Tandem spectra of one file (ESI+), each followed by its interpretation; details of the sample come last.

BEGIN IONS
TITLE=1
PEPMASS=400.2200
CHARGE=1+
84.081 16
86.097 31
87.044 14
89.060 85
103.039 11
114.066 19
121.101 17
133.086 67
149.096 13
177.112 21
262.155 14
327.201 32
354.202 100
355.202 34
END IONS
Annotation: Fragments with one fitting formula: 121.101 C9H13+, 114.066 C4H8N3O+, 103.039 C4H7O3+, 89.060 C4H9O2+, 87.044 C4H7O2+, 86.097 C5H12N+, 84.081 C5H10N+. Commonly read as 89.060 (polyethylene glycol unit), 86.097 (leucine or isoleucine immonium), 84.081 (lysine or pipecolate immonium), though other structures fit. No formula scored well. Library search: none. RT = 2.6 min

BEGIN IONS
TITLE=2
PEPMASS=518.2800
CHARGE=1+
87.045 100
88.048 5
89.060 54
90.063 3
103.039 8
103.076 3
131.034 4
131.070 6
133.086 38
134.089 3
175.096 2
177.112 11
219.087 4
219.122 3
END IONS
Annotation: Ion C21H44NO13+, likely [M+NH4]+ of C21H40O13; structure open. RT = 2.6 min.
Peaks: 87.045 = C4H7O2+ | 89.060 = C4H9O2+ | 103.039 = C4H7O3+ | 131.034 = C5H7O4+ | 131.070 = C6H11O3+ | 177.112 = C8H17O4+
Possible structures for C21H40O13 [M+NH4]+ (probability): COC(=O)COCCOCCOCCOCCOCCOCCOCCOCCOCC(=O)O (0.22) | C=CC(=O)OCOCOCOCOCCOCCOCCOCCOCCOCCOCCO (0.04) | none of these (0.74)

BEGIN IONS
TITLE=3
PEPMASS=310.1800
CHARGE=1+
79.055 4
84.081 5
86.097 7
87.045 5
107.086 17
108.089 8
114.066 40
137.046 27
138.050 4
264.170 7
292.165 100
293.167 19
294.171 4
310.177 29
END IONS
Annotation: Tentative composition C20H24NO2+. RT = 2.6 min

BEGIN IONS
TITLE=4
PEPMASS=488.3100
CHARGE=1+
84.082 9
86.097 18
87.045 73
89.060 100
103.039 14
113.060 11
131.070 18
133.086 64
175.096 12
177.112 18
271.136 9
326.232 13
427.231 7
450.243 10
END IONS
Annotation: Fragments with one fitting formula: 113.060 C6H9O2+, 103.039 C4H7O3+, 89.060 C4H9O2+, 87.045 C4H7O2+, 86.097 C5H12N+. Commonly read as 89.060 (polyethylene glycol unit), 86.097 (leucine or isoleucine immonium), though other structures fit. No formula scored well. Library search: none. RT = 2.6 min

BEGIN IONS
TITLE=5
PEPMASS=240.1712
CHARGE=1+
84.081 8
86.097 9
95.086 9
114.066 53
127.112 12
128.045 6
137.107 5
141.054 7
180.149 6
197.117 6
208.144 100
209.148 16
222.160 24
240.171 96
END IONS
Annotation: Tentative composition C12H22N3O2+. The call may need more than this one scan. RT = 2.7 min.
Peaks: 84.081 = C5H10N+ | 86.097 = C5H12N+ | 95.086 = C7H11+ | 114.066 = C4H8N3O+ | 127.112 = C8H15O+ | 128.045 = C4H6N3O2+ | 137.107 = C8H13N2+ | 180.149 = C10H18N3+ | 208.144 = C11H18N3O+ | 222.160 = C12H20N3O+ | 240.171 = precursor

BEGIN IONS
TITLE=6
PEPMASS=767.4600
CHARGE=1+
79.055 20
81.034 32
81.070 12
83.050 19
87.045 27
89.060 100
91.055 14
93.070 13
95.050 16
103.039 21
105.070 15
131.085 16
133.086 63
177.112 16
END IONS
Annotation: Tentative composition C34H71O18+. Another ion of the same compound would help confirm this. RT = 2.7 min.
Peaks: 79.055 = C6H7+ | 81.034 = C5H5O+ | 81.070 = C6H9+ | 83.050 = C5H7O+ | 87.045 = C4H7O2+ | 89.060 = C4H9O2+ | 91.055 = C7H7+ | 93.070 = C7H9+ | 95.050 = C6H7O+ | 103.039 = C4H7O3+ | 105.070 = C8H9+ | 131.085 = C10H11+ | 177.112 = C8H17O4+

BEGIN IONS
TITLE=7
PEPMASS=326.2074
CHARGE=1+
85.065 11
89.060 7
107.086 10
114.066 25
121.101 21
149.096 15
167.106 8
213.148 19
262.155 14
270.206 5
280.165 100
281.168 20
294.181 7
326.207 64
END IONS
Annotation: Tentative composition C16H28N3O4+. The call may need more than this one scan. RT = 2.7 min.
Peaks: 85.065 = C5H9O+ | 107.086 = C8H11+ | 114.066 = C4H8N3O+ | 121.101 = C9H13+ | 149.096 = C10H13O+ | 167.106 = C10H15O2+ | 213.148 = C12H21O3+ | 262.155 = C14H20N3O2+ | 270.206 = C15H28NO3+ | 280.165 = C14H22N3O3+ | 294.181 = C15H24N3O3+ | 326.207 = precursor

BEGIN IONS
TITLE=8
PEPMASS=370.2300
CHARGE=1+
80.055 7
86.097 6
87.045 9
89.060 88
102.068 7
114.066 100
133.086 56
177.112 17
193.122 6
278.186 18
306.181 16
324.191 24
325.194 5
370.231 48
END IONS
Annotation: Fragments with one fitting formula: 114.066 C4H8N3O+, 89.060 C4H9O2+, 87.045 C4H7O2+, 86.097 C5H12N+. Commonly read as 89.060 (polyethylene glycol unit), though other structures fit. No formula scored well. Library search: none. RT = 2.9 min

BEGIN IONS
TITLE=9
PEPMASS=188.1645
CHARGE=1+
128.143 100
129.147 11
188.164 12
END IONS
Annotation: Tentatively 3S-aminodecanoic acid, CCCCCCCC(N)CC(=O)O (C10H21NO2, [M+H]+). RT = 2.9 min.
Peaks: 128.143 = C8H18N+ | 188.164 = precursor
Possible structures for C10H21NO2 [M+H]+ (probability): 3S-aminodecanoic acid, CCCCCCCC(N)CC(=O)O (0.57) | none of these (0.43)

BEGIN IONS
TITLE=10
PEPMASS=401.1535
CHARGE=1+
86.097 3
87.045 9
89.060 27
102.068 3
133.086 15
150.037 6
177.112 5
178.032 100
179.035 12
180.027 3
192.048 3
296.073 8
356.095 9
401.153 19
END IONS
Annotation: Tentatively CC(=O)OC1C(=O)N(CCN(C)C)c2ccccc2SC1c1ccc(O)cc1 (C21H24N2O4S, [M+H]+). Likely class: Benzothiazepines. RT = 3.0 min.
Peaks: 87.045 = C4H7O2+ | 150.037 = C8H8NS+ | 178.032 = C9H8NOS+ | 296.073 = C17H14NO2S+ | 356.095 = C19H18NO4S+ | 401.153 = precursor
Possible structures for C21H24N2O4S [M+H]+ (probability): CC(=O)OC1C(=O)N(CCN(C)C)c2ccccc2SC1c1ccc(O)cc1 (0.51) | none of these (0.49)

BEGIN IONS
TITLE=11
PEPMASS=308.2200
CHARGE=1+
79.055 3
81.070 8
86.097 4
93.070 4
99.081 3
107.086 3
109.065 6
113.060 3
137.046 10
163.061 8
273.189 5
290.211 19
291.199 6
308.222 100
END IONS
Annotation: Tentative composition C18H30NO3+. A better scan would help confirm this. RT = 3.0 min.
Peaks: 79.055 = C6H7+ | 81.070 = C6H9+ | 86.097 = C5H12N+ | 93.070 = C7H9+ | 99.081 = C6H11O+ | 107.086 = C8H11+ | 109.065 = C7H9O+ | 113.060 = C6H9O2+ | 290.211 = C18H28NO2+ | 308.222 = precursor

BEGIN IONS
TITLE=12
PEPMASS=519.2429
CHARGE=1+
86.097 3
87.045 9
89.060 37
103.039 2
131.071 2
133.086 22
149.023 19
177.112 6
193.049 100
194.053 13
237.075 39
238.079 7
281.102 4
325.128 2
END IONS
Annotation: [M+H]+ of C24H38O12; a weak lead is O=C(OCCOCCOCCOCCO)c1ccc(C(=O)OCCOCCOCCOCCO)cc1 or something close to it. RT = 3.1 min.
Peaks: 87.045 = C4H7O2+ | 89.060 = C4H9O2+ | 149.023 = C8H5O3+ | 177.112 = C8H17O4+ | 193.049 = C10H9O4+ | 237.075 = C12H13O5+ | 281.102 = C14H17O6+
Possible structures for C24H38O12 [M+H]+ (probability): O=C(OCCOCCOCCOCCO)c1ccc(C(=O)OCCOCCOCCOCCO)cc1 (0.39) | O=C(OCCOCCOCCOCCO)c1ccccc1C(=O)OCCOCCOCCOCCO (0.14) | none of these (0.47)

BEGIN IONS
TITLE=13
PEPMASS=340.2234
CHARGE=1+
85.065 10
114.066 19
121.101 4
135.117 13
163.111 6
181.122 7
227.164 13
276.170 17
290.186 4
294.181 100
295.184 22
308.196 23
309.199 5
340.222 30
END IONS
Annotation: Fragments with one fitting formula: 135.117 C10H15+, 114.066 C4H8N3O+, 85.065 C5H9O+. Formula candidates: C17H30N3O4+, score 0.14. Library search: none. RT = 3.1 min

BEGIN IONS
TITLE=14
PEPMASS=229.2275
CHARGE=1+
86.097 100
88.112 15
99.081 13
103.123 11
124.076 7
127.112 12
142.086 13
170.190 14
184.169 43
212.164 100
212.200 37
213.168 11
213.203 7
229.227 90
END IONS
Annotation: Ion C13H29N2O+, likely [M+H]+ of C13H28N2O; structure open. RT = 3.1 min.
Peaks: 86.097 = C5H12N+ | 88.112 = C5H14N+ | 99.081 = C6H11O+ | 103.123 = C5H15N2+ | 127.112 = C8H15O+ | 170.190 = C11H24N+ | 184.169 = C11H22NO+ | 229.227 = precursor

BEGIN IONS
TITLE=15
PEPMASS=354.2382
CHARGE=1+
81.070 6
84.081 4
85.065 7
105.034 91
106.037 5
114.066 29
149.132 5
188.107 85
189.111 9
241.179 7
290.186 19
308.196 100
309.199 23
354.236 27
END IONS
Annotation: Losses from the precursor: C2H6O to 308.196. Formula candidates: C18H32N3O4+, score 0.56. If right, neutral C18H31N3O4, [M+H]+. If C18H32N3O4+: fragment formulas: 308.196 C16H26N3O3+, 290.186 C16H24N3O2+, 188.107 C12H14NO+, 149.132 C11H17+, 114.066 C4H8N3O+, 105.034 C7H5O+, 85.065 C5H9O+, 84.081 C5H10N+, 81.070 C6H9+. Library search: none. RT = 3.3 min

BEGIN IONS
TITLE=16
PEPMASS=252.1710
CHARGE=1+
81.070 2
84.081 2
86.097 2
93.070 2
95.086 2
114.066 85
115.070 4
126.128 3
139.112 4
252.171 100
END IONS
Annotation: Fragments with one fitting formula: 114.066 C4H8N3O+. Formula candidates: C13H22N3O2+, score 0.09. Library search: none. RT = 3.4 min

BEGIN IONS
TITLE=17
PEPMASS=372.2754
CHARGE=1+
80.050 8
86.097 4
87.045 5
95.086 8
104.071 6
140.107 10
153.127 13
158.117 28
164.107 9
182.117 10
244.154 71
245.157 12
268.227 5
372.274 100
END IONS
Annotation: Tentative composition C20H38NO5+. RT = 3.4 min.
Peaks: 80.050 = C5H6N+ | 86.097 = C5H12N+ | 87.045 = C4H7O2+ | 95.086 = C7H11+ | 104.071 = C4H10NO2+ | 140.107 = C8H14NO+ | 153.127 = C10H17O+ | 158.117 = C8H16NO2+ | 164.107 = C10H14NO+ | 182.117 = C10H16NO2+ | 244.154 = C12H22NO4+ | 268.227 = C16H30NO2+ | 372.274 = precursor

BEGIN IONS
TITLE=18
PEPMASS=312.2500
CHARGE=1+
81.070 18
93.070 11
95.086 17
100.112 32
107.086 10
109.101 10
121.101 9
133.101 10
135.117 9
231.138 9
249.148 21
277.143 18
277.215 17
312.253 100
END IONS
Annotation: Fragments with one fitting formula: 109.101 C8H13+, 107.086 C8H11+, 100.112 C6H14N+, 95.086 C7H11+, 93.070 C7H9+, 81.070 C6H9+. No formula scored well. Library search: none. RT = 3.4 min

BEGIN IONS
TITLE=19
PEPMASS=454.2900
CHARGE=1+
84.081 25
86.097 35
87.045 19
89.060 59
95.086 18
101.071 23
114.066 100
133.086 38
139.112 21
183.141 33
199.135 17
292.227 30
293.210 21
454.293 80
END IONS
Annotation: Formula candidates: C23H40N3O6+, score 0.63. If right, neutral C23H39N3O6, [M+H]+. If C23H40N3O6+: peaks explained: 292.227 C18H30NO2+, 139.112 C9H15O+, 114.066 C4H8N3O+, 101.071 C4H9N2O+, 95.086 C7H11+, 87.045 C4H7O2+, 86.097 C5H12N+, 84.081 C5H10N+. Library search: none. RT = 3.5 min

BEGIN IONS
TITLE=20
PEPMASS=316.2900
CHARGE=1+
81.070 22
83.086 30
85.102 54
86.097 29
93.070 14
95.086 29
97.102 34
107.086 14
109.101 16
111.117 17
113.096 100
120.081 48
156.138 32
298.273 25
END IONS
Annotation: Fragments with one fitting formula: 113.096 C7H13O+, 111.117 C8H15+, 109.101 C8H13+, 107.086 C8H11+, 97.102 C7H13+, 95.086 C7H11+, 93.070 C7H9+, 86.097 C5H12N+, 85.102 C6H13+, 83.086 C6H11+, 81.070 C6H9+. Commonly read as 86.097 (leucine or isoleucine immonium), though other structures fit. No formula scored well. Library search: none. RT = 3.5 min

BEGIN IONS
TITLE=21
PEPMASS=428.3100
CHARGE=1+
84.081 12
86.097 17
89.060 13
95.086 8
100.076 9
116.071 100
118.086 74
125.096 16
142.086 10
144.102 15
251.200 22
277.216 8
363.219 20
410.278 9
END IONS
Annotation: Formula candidates: C22H42N3O5+, score 0.63. If right, neutral C22H41N3O5, [M+H]+. If C22H42N3O5+: fragment formulas: 277.216 C18H29O2+, 251.200 C16H27O2+, 144.102 C7H14NO2+, 142.086 C7H12NO2+, 125.096 C8H13O+, 118.086 C5H12NO2+, 116.071 C5H10NO2+, 100.076 C5H10NO+, 95.086 C7H11+, 86.097 C5H12N+, 84.081 C5H10N+. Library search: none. RT = 3.6 min

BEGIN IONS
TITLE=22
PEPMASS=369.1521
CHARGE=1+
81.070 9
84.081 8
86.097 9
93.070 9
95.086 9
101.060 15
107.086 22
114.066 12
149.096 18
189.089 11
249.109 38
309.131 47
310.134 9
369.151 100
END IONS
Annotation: Losses from the precursor: C6H12O6 to 189.089. Fragments with one fitting formula: 114.066 C4H8N3O+, 107.086 C8H11+, 101.060 C5H9O2+, 95.086 C7H11+, 93.070 C7H9+, 86.097 C5H12N+, 84.081 C5H10N+, 81.070 C6H9+. Commonly read as 86.097 (leucine or isoleucine immonium), 84.081 (lysine or pipecolate immonium), though other structures fit. Formula candidates: C14H21N6O6+, score 0.09. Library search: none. RT = 3.6 min

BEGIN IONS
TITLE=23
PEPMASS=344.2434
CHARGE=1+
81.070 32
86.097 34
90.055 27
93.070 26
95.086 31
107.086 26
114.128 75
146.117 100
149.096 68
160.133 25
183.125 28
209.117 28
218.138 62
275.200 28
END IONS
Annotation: Ion C18H34NO5+, likely [M+H]+ of C18H33NO5; structure open. A better scan would help confirm this. RT = 3.6 min.
Peaks: 81.070 = C6H9+ | 86.097 = C5H12N+ | 90.055 = C3H8NO2+ | 93.070 = C7H9+ | 95.086 = C7H11+ | 107.086 = C8H11+ | 114.128 = C7H16N+ | 146.117 = C7H16NO2+ | 149.096 = C10H13O+ | 160.133 = C8H18NO2+ | 218.138 = C10H20NO4+

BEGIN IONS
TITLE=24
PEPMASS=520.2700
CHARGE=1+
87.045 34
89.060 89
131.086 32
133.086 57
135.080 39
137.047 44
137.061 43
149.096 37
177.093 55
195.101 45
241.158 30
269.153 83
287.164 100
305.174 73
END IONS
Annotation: Fragments with one fitting formula: 131.086 C10H11+, 89.060 C4H9O2+, 87.045 C4H7O2+. Commonly read as 89.060 (polyethylene glycol unit), though other structures fit. No formula scored well. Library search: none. RT = 3.6 min

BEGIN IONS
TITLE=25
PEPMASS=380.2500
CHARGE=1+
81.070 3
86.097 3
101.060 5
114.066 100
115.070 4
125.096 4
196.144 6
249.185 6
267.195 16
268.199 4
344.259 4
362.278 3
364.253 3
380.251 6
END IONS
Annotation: Fragments with one fitting formula: 114.066 C4H8N3O+, 101.060 C5H9O2+. No formula scored well. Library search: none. RT = 3.6 min

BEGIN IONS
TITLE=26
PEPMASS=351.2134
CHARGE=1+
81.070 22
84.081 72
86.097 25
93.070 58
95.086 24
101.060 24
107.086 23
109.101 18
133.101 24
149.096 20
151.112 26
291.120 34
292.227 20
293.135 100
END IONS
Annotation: Fragments with one fitting formula: 109.101 C8H13+, 107.086 C8H11+, 101.060 C5H9O2+, 95.086 C7H11+, 93.070 C7H9+, 86.097 C5H12N+, 84.081 C5H10N+, 81.070 C6H9+. Commonly read as 86.097 (leucine or isoleucine immonium), 84.081 (lysine or pipecolate immonium), though other structures fit. No formula scored well. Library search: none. RT = 3.6 min

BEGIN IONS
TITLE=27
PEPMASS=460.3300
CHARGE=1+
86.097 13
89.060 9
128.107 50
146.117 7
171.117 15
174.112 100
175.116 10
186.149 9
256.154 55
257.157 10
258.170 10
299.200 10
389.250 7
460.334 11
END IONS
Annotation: Fragments with one fitting formula: 171.117 C13H15+, 89.060 C4H9O2+, 86.097 C5H12N+. No formula scored well. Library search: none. RT = 3.7 min

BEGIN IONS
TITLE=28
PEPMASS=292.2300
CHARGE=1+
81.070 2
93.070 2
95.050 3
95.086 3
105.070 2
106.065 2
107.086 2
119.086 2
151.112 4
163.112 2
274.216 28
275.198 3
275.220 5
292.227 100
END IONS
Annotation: Fragments with one fitting formula: 81.070 C6H9+. No formula scored well. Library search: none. RT = 3.7 min

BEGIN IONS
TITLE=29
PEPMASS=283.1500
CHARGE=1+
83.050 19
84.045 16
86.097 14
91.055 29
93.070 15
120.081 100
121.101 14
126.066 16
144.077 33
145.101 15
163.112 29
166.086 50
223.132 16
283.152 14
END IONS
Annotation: Fragments with one fitting formula: 145.101 C11H13+, 144.077 C5H10N3O2+, 126.066 C5H8N3O+, 121.101 C9H13+, 93.070 C7H9+, 91.055 C7H7+, 86.097 C5H12N+, 83.050 C5H7O+. Commonly read as 91.055 (benzyl or tropylium), though other structures fit. No formula scored well. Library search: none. RT = 3.8 min

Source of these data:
Sample origin: Homo sapiens
Mass spectrometer: Q Exactive
Study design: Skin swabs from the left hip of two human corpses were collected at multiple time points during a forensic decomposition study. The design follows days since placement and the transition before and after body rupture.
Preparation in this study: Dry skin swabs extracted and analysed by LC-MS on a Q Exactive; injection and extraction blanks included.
Run details: material: skin swab, left hip (dry swab); clinical group: post rupture; time: 18 days since placement
Title: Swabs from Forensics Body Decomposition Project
